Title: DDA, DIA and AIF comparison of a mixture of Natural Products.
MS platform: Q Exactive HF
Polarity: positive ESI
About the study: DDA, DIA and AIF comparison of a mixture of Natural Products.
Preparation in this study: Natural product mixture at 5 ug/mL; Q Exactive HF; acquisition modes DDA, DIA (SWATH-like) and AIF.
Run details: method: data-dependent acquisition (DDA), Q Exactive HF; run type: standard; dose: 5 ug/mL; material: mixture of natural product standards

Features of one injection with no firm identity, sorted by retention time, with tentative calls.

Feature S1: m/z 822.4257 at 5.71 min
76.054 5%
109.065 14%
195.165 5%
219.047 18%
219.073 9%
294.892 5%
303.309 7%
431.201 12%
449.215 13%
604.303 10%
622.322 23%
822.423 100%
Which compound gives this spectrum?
[M+Na]+ of C40H65NO15; a weak lead is CCC(=O)OC1CC(=O)OC(C)CC=CC=CC(O)C(C)CC(CC=O)C(OC2OC(C)C(OC3CC(C)(O)C(OC(C)=O)C(C)O3)C(N(C)C)C2O)C1OC or something close to it. Class: Carboxylic acids and derivatives. (p = 0.51).
Ranked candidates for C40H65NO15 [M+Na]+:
  Leucomycin A6, CCC(=O)OC1C(C)OC(OC2C(C)OC(OC3C(CC=O)CC(C)C(O)C=CC=CCC(C)OC(=O)CC(OC(C)=O)C3OC)C(O)C2N(C)C)CC1(C)O: 0.22
  COC1C(OC(C)=O)CC(=O)OC(C)CC=CC(=O)C(C)CC(CC=O)C1OC1OC(C)C(OC2CC(C)(O)C(OC(=O)CC(C)C)C(C)O2)C(N(C)C)C1O: 0.04
  CCC(=O)OC1CC(=O)OC(C)CC=CC=CC(O)C(C)CC(CC=O)C(OC2OC(C)C(OC3CC(C)(O)C(OC(C)=O)C(C)O3)C(N(C)C)C2O)C1OC: 0.04
  other: 0.70
Peak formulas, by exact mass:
  822.423 C40H65NNaO15+ precursor
  449.215 C22H34NaO8+
  431.201 C31H27O2+
  219.047 C6H12NaO7+
  109.065 C7H9O+

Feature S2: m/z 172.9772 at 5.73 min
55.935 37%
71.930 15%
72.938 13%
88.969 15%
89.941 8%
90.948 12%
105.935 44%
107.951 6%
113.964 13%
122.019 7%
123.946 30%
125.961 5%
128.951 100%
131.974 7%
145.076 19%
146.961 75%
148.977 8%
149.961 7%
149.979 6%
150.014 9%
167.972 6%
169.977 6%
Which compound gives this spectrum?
Reads as inorganic or metal-containing ion. (p = 0.80)

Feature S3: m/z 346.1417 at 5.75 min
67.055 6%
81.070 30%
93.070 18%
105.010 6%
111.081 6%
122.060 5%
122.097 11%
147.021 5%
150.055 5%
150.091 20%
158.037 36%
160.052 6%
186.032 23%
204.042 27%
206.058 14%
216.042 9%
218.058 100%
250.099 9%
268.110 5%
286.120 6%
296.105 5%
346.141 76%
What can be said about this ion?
[M+H]+ of C16H24ClNO5; a weak lead is COC(=O)C1(C(O)C2C=CCCC2)NC(=O)C(CCCl)C1(C)O or something close to it. Class: Carboxylic acids and derivatives. (p = 0.52).
Ranked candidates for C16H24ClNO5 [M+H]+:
  COC(=O)C1(C(O)C2C=CCCC2)NC(=O)C(CCCl)C1(C)O: 0.42
  other: 0.58
Peak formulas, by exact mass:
  346.141 C16H25ClNO5+ precursor
  296.105 C15H19ClNO3+
  286.120 C14H21ClNO3+
  268.110 C14H19ClNO2+
  250.099 C14H17ClNO+
  218.058 C9H13ClNO3+
  216.042 C9H11ClNO3+
  206.058 C8H13ClNO3+
  204.042 C8H11ClNO3+
  186.032 C8H9ClNO2+
  160.052 C7H11ClNO+
  158.037 C7H9ClNO+
  150.091 C9H12NO+
  150.055 C8H8NO2+
  147.021 C6H8ClO2+
  122.097 C8H12N+
  122.060 C7H8NO+
  111.081 C7H11O+
  105.010 C4H6ClO+
  93.070 C7H9+
  81.070 C6H9+
  67.055 C5H7+

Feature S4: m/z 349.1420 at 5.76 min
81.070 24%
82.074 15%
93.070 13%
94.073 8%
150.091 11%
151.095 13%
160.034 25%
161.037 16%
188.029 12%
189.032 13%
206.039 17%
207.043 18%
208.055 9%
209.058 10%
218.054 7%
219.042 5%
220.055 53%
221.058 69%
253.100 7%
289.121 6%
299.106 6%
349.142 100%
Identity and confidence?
Small ions: 150.091 C9H12NO+, 93.070 C7H9+, 81.070 C6H9+.

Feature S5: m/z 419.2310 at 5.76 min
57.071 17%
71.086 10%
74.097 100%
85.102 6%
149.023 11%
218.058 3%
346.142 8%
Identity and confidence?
Candidate ion formulas, none certain: C24H32N2NaO3+ (76% of fragment height). Small ions: 85.102 C6H13+, 74.097 C4H12N+, 71.086 C5H11+.

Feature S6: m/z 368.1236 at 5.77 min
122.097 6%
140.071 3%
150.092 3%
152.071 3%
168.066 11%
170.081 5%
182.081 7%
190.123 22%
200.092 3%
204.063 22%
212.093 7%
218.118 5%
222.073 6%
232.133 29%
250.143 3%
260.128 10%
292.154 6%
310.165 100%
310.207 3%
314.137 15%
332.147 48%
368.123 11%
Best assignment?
Ion C16H24ClNNaO5+, likely [M+Na]+ of C16H24ClNO5; structure open. Class: Carboxylic acids and derivatives. (p = 0.79).
Ranked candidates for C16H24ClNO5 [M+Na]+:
  COC(=O)C1(C(O)C2C=CCCC2)NC(=O)C(CCCl)C1(C)O: 0.24
  other: 0.76
Peak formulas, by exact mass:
  368.123 C16H24ClNNaO5+ precursor
  332.147 C16H23NNaO5+
  310.165 C16H24NO5+
  292.154 C16H22NO4+
  260.128 C15H18NO3+
  232.133 C14H18NO2+
  222.073 C9H13NNaO4+
  218.118 C13H16NO2+
  212.093 C10H14NO4+
  204.063 C9H11NNaO3+
  190.123 C12H16NO+
  182.081 C9H12NO3+
  170.081 C8H12NO3+
  168.066 C8H10NO3+
  122.097 C8H12N+

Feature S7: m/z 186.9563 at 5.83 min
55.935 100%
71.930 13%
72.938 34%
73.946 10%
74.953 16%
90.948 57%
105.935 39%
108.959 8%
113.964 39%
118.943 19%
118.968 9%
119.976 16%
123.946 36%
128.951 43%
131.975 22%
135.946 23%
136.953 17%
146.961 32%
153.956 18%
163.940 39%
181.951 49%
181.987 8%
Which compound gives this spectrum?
Reads as inorganic or metal-containing ion. (p = 0.80)

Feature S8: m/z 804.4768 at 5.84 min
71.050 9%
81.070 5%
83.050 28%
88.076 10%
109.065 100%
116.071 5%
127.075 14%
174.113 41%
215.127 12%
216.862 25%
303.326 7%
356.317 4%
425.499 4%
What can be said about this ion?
Best ion formula, uncertain: C40H70NO15+. (p = 0.89).
Peak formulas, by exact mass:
  215.127 C11H19O4+
  174.113 C8H16NO3+
  127.075 C7H11O2+
  116.071 C5H10NO2+
  109.065 C7H9O+
  88.076 C4H10NO+
  83.050 C5H7O+
  81.070 C6H9+
  71.050 C4H7O+

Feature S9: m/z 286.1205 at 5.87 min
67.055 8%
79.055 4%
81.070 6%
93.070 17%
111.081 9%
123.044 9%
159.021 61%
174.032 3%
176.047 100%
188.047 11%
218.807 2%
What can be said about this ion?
Candidate ion formulas, none certain: C13H21NO4P+ (97% of fragment height); C14H21ClNO3+ (97% of fragment height). Top candidate: [M+H]+ of C13H20NO4P. Under C13H21NO4P+: peaks explained: 188.047 C7H11NO3P+, 176.047 C6H11NO3P+, 159.021 C6H8O3P+, 111.081 C7H11O+, 93.070 C7H9+, 81.070 C6H9+, 67.055 C5H7+.

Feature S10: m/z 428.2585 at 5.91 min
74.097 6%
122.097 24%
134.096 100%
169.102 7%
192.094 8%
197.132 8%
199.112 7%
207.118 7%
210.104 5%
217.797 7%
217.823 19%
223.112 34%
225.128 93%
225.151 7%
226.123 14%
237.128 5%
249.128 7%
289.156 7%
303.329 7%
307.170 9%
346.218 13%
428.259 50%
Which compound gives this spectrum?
Best ion formula, uncertain: C29H34NO2+. Class: Steroids and steroid derivatives. (p = 0.82).
Peak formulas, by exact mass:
  428.259 C29H34NO2+ precursor
  346.218 C24H28NO+
  307.170 C21H23O2+
  249.128 C18H17O+
  237.128 C17H17O+
  226.123 C15H16NO+
  225.128 C16H17O+
  223.112 C16H15O+
  207.118 C16H15+
  199.112 C14H15O+
  197.132 C15H17+
  169.102 C13H13+
  134.096 C9H12N+
  122.097 C8H12N+
  74.097 C4H12N+

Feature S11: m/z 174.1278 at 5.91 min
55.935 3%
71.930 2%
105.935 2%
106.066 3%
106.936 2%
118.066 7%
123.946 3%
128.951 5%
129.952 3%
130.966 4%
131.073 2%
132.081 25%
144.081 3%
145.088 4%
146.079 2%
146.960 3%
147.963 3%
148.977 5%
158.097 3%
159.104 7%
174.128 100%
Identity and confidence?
Likely 2,2,4-Trimethyl-1,2-dihydroquinoline, CC1=CC(C)(C)Nc2ccccc21 (C12H15N, [M+H]+). Class: Quinolines and derivatives. (p = 0.88).
Ranked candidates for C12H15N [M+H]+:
  2,2,4-Trimethyl-1,2-dihydroquinoline, CC1=CC(C)(C)Nc2ccccc21: 0.88
  other: 0.12
Peak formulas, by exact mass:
  174.128 C12H16N+ precursor
  159.104 C11H13N+•
  158.097 C11H12N+
  145.088 C10H11N+•
  144.081 C10H10N+
  132.081 C9H10N+
  118.066 C8H8N+
  106.066 C7H8N+

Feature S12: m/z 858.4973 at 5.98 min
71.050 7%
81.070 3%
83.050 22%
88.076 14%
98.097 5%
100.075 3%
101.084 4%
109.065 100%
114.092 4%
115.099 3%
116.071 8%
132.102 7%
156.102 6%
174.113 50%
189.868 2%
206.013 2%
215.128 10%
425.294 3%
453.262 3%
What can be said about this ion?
Small ions: 174.113 C8H16NO3+, 156.102 C8H14NO2+, 132.102 C6H14NO2+, 116.071 C5H10NO2+, 109.065 C7H9O+, 98.097 C6H12N+, 88.076 C4H10NO+, 83.050 C5H7O+.

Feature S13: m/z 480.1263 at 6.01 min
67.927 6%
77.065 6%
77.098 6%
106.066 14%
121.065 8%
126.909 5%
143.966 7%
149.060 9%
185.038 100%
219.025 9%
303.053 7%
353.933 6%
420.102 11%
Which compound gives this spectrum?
Small ions: 121.065 C8H9O+, 106.066 C7H8N+.

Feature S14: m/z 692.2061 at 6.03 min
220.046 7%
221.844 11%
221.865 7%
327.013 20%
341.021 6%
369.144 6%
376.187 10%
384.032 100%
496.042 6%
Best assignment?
[M+Na]+ of C32H40BrN5O6; a weak lead is CC(C)CC1C(=O)N2CCCC2C2(OO)OC(NC(=O)C3C=C4c5cccc6[nH]c(Br)c(c56)CC4N(C)C3)(C(C)C)C(=O)N12 or something close to it. Class: Ergoline and derivatives. Another ion of the same compound would help confirm this. (p = 0.51).
Peak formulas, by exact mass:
  376.187 C19H26N3O5+

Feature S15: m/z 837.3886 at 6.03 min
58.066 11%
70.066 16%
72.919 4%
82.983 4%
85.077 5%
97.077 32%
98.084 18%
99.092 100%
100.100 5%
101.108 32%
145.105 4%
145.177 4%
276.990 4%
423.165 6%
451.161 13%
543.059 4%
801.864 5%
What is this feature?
Ion C43H57N4O13+, likely [M+H]+ of C43H56N4O13; structure open. (p = 0.88).
Ranked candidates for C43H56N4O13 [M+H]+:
  COC1C=COC2(C)Oc3c(C)c(O)c4c(O)c(c(C=NN5CCN(C)CC5)c(O)c4c3C2=O)NC(=O)C(C)=CC=CC(C)(O)C(=O)C(C)C(O)C(C)C(OC(C)=O)C1C: 0.16
  other: 0.84
Peak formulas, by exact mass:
  423.165 C21H27O9+
  101.108 C5H13N2+
  99.092 C5H11N2+
  97.077 C5H9N2+
  85.077 C4H9N2+
  70.066 C4H8N+
  58.066 C3H8N+

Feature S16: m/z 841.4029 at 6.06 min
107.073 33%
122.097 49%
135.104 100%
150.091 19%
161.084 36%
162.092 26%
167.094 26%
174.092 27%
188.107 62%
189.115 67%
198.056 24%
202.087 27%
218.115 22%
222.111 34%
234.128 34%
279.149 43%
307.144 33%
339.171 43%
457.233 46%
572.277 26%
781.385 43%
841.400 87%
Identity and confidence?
Ion C46H57N4O11+, likely [M+H]+ of C46H56N4O11; structure open. (p = 0.78).
Ranked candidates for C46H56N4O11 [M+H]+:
  CCC(=O)C(O)C1CN(C=O)CCc2c([nH]c3ccccc23)C(C(=O)OC)(c2cc3c(cc2OC)N(C)C2C(O)(C(=O)OC)C(OC(C)=O)C4(CC)C=CCN5CCC32C54)C1: 0.14
  CCC1(O)CC2CC(C(=O)OC)(c3cc4c(cc3OC)N(C=O)C3C(O)(C(=O)OC)C(OC(C)=O)C5(CC)C=CCN6CCC43C65)c3[nH]c4ccccc4c3CC[N+]([O-])(C2)C1: 0.06
  CCC1(O)CN2CCc3c([nH]c4ccccc34)C(C(=O)OC)(c3cc4c(cc3OC)N(C)C3C(O)(C(=O)OC)C(OC(C)=O)C5(CC)C=CCN6CCC43C65)CC(C2=O)C1O: 0.05
  other: 0.75
Peak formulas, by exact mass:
  841.400 C46H57N4O11+ precursor
  572.277 C33H38N3O6+
  457.233 C25H33N2O6+
  339.171 C20H23N2O3+
  307.144 C19H19N2O2+
  279.149 C18H19N2O+
  234.128 C17H16N+
  202.087 C12H12NO2+
  198.056 C12H8NO2+
  189.115 C12H15NO+•
  188.107 C12H14NO+
  174.092 C11H12NO+
  167.094 C9H13NO2+•
  162.092 C10H12NO+
  161.084 C10H11NO+•
  150.091 C9H12NO+
  135.104 C9H13N+•
  122.097 C8H12N+
  107.073 C7H9N+•

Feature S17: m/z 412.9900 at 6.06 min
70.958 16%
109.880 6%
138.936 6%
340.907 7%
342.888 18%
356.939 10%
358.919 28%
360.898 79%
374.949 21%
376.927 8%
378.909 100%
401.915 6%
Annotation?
Reads as inorganic or metal-containing ion. (p = 0.80)

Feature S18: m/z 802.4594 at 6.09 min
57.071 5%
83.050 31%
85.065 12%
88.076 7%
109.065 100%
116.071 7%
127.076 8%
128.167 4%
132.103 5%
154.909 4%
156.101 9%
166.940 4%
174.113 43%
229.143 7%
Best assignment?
[M+H]+ of C40H67NO15; a weak lead is COC1C(OC(C)=O)CC(=O)OC(C)CC=CC(O)C(C)CC(CC=O)C1OC1OC(C)C(OC2CC(C)(O)C(OC(=O)CC(C)C)C(C)O2)C(N(C)C)C1O or something close to it. Class: Carboxylic acids and derivatives. (p = 0.53).
Ranked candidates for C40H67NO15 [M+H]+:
  COC1C(OC(C)=O)CC(=O)OC(C)CC=CC(O)C(C)CC(CC=O)C1OC1OC(C)C(OC2CC(C)(O)C(OC(=O)CC(C)C)C(C)O2)C(N(C)C)C1O: 0.14
  CCC(=O)OC1CC(=O)OC(C)CC=CC=CC(O)C(C)CC(CCO)C(OC2OC(C)C(OC3CC(C)(O)C(OC(C)=O)C(C)O3)C(N(C)C)C2O)C1OC (in silico): 0.11
  other: 0.75
Peak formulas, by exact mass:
  229.143 C12H21O4+
  174.113 C8H16NO3+
  156.101 C8H14NO2+
  132.103 C6H14NO2+
  127.076 C7H11O2+
  116.071 C5H10NO2+
  109.065 C7H9O+
  88.076 C4H10NO+
  85.065 C5H9O+
  83.050 C5H7O+
  57.071 C4H9+

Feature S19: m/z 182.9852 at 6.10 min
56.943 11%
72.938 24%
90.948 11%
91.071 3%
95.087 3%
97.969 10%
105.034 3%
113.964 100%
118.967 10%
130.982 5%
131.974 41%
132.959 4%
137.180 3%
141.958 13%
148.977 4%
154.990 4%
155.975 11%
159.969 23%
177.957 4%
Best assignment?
Reads as inorganic or metal-containing ion. (p = 0.80)

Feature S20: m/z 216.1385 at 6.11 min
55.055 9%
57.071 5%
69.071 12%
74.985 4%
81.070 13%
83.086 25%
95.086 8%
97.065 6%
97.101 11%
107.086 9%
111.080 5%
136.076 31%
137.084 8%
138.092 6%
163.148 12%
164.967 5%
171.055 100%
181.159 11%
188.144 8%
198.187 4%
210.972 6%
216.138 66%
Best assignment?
Small ions: 138.092 C8H12NO+, 136.076 C8H10NO+, 111.080 C7H11O+, 107.086 C8H11+, 97.101 C7H13+, 97.065 C6H9O+, 95.086 C7H11+, 83.086 C6H11+, 81.070 C6H9+.

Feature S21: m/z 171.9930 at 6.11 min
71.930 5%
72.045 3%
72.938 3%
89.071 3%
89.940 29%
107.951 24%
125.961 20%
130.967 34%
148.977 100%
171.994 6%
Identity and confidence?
Reads as inorganic or metal-containing ion. (p = 0.80)

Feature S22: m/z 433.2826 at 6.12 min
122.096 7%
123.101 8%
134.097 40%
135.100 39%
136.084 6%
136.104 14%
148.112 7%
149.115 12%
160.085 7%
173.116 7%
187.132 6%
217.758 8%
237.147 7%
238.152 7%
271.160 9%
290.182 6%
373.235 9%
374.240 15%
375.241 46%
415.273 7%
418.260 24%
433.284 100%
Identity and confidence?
Mass differences fit H2O to 415.273. Small ions: 148.112 C10H14N+, 134.097 C9H12N+.
